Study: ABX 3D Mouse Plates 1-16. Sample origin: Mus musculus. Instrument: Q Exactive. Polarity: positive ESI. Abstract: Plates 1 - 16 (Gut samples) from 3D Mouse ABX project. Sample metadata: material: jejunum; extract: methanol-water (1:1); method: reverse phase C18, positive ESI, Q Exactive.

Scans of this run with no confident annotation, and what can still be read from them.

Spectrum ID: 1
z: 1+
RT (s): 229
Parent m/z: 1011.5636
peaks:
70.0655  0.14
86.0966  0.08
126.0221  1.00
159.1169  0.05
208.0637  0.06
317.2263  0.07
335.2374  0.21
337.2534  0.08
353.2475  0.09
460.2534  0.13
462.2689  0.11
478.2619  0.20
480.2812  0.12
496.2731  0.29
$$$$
Small ions: 159.1169 C12H15+, 86.0966 C5H12N+, 70.0655 C4H8N+. Formula: undetermined. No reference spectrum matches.

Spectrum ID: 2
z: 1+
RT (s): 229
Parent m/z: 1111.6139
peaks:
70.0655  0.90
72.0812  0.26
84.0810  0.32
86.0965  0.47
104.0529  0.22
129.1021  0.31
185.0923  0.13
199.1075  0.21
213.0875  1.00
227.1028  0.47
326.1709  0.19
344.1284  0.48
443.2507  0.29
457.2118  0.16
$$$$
Small ions: 86.0965 C5H12N+, 84.0810 C5H10N+, 72.0812 C4H10N+, 70.0655 C4H8N+. Possible markers: 86.0965 (leucine or isoleucine immonium), 84.0810 (lysine or pipecolate immonium), 70.0655 (proline immonium). Formula: undetermined. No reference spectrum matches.

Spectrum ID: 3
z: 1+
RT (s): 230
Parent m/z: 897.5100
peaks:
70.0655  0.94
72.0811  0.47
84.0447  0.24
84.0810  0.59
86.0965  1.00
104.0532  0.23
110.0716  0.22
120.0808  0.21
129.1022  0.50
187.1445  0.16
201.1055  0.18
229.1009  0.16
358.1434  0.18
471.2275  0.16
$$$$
Small ions: 120.0808 C8H10N+, 86.0965 C5H12N+, 84.0810 C5H10N+, 84.0447 C4H6NO+, 72.0811 C4H10N+, 70.0655 C4H8N+. Possible markers: 120.0808 (phenylalanine immonium), 86.0965 (leucine or isoleucine immonium), 84.0810 (lysine or pipecolate immonium). Formula: undetermined. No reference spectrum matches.

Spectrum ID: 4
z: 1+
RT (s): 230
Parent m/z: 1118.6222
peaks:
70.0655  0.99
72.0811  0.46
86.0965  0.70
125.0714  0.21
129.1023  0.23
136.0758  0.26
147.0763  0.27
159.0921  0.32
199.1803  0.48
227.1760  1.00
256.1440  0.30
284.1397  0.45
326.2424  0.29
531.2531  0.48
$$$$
Ion C56H84N11O13+, likely [M+H]+ of C56H83N11O13; structure open. Likely class: Polypeptides. Estimated probability 0.73.
Fragment ions: 326.2424 C13H28N9O+ | 284.1397 C16H18N3O2+ | 256.1440 C15H18N3O+ | 227.1760 C12H23N2O2+ | 199.1803 C11H23N2O+ | 159.0921 C10H11N2+ | 147.0763 C5H11N2O3+ | 136.0758 C8H10NO+ | 125.0714 C6H9N2O+ | 86.0965 C5H12N+ | 72.0811 C4H10N+ | 70.0655 C4H8N+
Candidates for C56H83N11O13 [M+H]+, with the chance of each: CC(C)CC(N)C(=O)NC(CC(C)C)C(=O)NC(C(=O)NC(C(=O)NC(Cc1ccc(O)cc1)C(=O)N1CCCC1C(=O)NC(Cc1c[nH]c2ccccc12)C(=O)NC(C(=O)NC(CCC(N)=O)C(=O)O)C(C)O)C(C)C)C(C)C (in silico) 16% | none of these 84%

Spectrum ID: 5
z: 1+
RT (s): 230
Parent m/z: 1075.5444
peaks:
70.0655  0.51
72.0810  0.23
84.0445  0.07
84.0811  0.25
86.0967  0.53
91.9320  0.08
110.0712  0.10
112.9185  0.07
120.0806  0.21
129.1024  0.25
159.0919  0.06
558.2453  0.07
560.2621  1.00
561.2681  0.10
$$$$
Small ions: 159.0919 C10H11N2+, 120.0806 C8H10N+, 110.0712 C5H8N3+, 86.0967 C5H12N+, 84.0811 C5H10N+, 84.0445 C4H6NO+, 72.0810 C4H10N+, 70.0655 C4H8N+. Possible markers: 120.0806 (phenylalanine immonium), 86.0967 (leucine or isoleucine immonium), 84.0811 (lysine or pipecolate immonium). Formula: undetermined. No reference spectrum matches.

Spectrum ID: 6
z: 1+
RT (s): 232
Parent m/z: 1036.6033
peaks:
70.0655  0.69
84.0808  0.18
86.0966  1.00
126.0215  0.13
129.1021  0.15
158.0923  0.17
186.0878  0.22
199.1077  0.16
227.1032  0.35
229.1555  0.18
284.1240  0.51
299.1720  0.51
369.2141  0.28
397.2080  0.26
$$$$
Small ions: 158.0923 C6H12N3O2+, 86.0966 C5H12N+, 84.0808 C5H10N+, 70.0655 C4H8N+. Possible markers: 86.0966 (leucine or isoleucine immonium), 84.0808 (lysine or pipecolate immonium), 70.0655 (proline immonium). Formula: undetermined. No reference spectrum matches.

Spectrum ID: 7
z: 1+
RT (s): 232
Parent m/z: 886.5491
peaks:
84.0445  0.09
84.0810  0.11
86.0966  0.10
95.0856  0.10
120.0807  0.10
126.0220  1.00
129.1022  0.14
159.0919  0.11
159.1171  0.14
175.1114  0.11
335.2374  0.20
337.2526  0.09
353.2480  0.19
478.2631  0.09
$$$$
Small ions: 159.1171 C12H15+, 159.0919 C10H11N2+, 120.0807 C8H10N+, 95.0856 C7H11+, 86.0966 C5H12N+, 84.0810 C5H10N+, 84.0445 C4H6NO+. Formula: undetermined. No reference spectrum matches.

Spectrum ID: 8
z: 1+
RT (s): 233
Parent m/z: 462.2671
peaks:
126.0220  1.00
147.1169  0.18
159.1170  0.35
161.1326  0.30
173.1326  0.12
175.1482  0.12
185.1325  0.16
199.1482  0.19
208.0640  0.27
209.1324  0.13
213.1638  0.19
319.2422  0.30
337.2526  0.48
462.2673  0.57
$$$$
Tentative composition C26H40NO4S+. Estimated probability 0.64.
Fragment ions: 462.2673 C26H40NO4S+ (precursor) | 337.2526 C24H33O+ | 319.2422 C24H31+ | 213.1638 C16H21+ | 209.1324 C16H17+ | 208.0640 C7H14NO4S+ | 199.1482 C15H19+ | 185.1325 C14H17+ | 175.1482 C13H19+ | 173.1326 C13H17+ | 161.1326 C12H17+ | 159.1170 C12H15+ | 147.1169 C11H15+ | 126.0220 C2H8NO3S+

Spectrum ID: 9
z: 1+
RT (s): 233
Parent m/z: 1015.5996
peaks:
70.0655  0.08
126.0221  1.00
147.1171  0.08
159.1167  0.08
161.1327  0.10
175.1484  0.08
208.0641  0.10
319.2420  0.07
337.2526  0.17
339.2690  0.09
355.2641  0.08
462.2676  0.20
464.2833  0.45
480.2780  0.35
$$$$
Small ions: 161.1327 C12H17+, 159.1167 C12H15+, 147.1171 C11H15+, 70.0655 C4H8N+. Formula: undetermined. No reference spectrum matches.

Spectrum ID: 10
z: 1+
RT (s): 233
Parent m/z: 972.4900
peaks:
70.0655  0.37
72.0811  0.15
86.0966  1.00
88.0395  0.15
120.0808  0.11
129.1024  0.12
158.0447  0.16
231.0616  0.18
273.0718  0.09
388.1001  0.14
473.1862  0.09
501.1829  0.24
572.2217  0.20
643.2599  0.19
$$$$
Tentative composition C50H67N8O12+. The selected precursor is its M+1 isotope peak. Estimated probability 0.58.

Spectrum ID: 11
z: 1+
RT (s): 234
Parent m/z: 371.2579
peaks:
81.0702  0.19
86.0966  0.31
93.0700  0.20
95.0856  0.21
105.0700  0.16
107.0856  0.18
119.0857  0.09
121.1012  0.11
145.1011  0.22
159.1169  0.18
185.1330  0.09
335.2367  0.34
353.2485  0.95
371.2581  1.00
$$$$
Mass differences fit H2O to 353.2485, 2 H2O to 335.2367. Small ions: 159.1169 C12H15+, 145.1011 C11H13+, 121.1012 C9H13+, 119.0857 C9H11+, 107.0856 C8H11+, 105.0700 C8H9+, 95.0856 C7H11+, 93.0700 C7H9+, 86.0966 C5H12N+, 81.0702 C6H9+. Possible markers: 86.0966 (leucine or isoleucine immonium). Formula: undetermined. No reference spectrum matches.

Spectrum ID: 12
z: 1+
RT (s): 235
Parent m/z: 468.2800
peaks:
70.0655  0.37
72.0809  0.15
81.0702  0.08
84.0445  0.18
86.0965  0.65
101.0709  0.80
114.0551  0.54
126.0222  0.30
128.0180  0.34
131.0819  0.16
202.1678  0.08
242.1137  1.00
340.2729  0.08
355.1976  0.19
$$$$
Small ions: 131.0819 C5H11N2O2+, 114.0551 C5H8NO2+, 101.0709 C4H9N2O+, 86.0965 C5H12N+, 84.0445 C4H6NO+, 81.0702 C6H9+, 72.0809 C4H10N+, 70.0655 C4H8N+. Possible markers: 86.0965 (leucine or isoleucine immonium), 84.0445 (glutamate or glutamine fragment), 70.0655 (proline immonium). Formula: undetermined. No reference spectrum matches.

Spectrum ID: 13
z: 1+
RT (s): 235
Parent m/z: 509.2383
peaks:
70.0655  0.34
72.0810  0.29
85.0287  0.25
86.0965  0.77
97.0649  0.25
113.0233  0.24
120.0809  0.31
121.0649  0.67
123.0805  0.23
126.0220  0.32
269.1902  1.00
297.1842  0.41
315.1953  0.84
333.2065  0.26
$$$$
Mass differences fit C6H8O6 to 333.2065. Small ions: 123.0805 C8H11O+, 121.0649 C8H9O+, 120.0809 C8H10N+, 113.0233 C5H5O3+, 97.0649 C6H9O+, 86.0965 C5H12N+, 85.0287 C4H5O2+, 72.0810 C4H10N+, 70.0655 C4H8N+. Possible markers: 120.0809 (phenylalanine immonium), 86.0965 (leucine or isoleucine immonium), 70.0655 (proline immonium). Formula: undetermined. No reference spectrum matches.

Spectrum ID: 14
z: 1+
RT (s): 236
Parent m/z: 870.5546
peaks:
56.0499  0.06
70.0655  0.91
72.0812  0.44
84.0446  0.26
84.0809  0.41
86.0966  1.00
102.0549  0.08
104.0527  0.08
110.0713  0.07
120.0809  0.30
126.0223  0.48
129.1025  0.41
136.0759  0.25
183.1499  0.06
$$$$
Small ions: 136.0759 C8H10NO+, 120.0809 C8H10N+, 110.0713 C5H8N3+, 102.0549 C4H8NO2+, 86.0966 C5H12N+, 84.0809 C5H10N+, 84.0446 C4H6NO+, 72.0812 C4H10N+, 70.0655 C4H8N+, 56.0499 C3H6N+. Possible markers: 136.0759 (tyrosine immonium), 120.0809 (phenylalanine immonium), 86.0966 (leucine or isoleucine immonium). Formula: undetermined. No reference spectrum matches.

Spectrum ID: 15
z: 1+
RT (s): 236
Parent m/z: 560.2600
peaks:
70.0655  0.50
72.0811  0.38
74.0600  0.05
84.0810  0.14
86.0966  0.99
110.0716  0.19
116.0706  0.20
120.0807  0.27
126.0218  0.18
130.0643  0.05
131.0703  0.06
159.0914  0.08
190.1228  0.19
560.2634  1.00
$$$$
Small ions: 159.0914 C10H11N2+, 131.0703 C6H11O3+, 120.0807 C8H10N+, 116.0706 C5H10NO2+, 86.0966 C5H12N+, 84.0810 C5H10N+, 74.0600 C3H8NO+, 72.0811 C4H10N+, 70.0655 C4H8N+. Possible markers: 120.0807 (phenylalanine immonium), 86.0966 (leucine or isoleucine immonium), 70.0655 (proline immonium). Candidate ion formulas, none certain: C28H38N3O9+ 0.18. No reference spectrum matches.
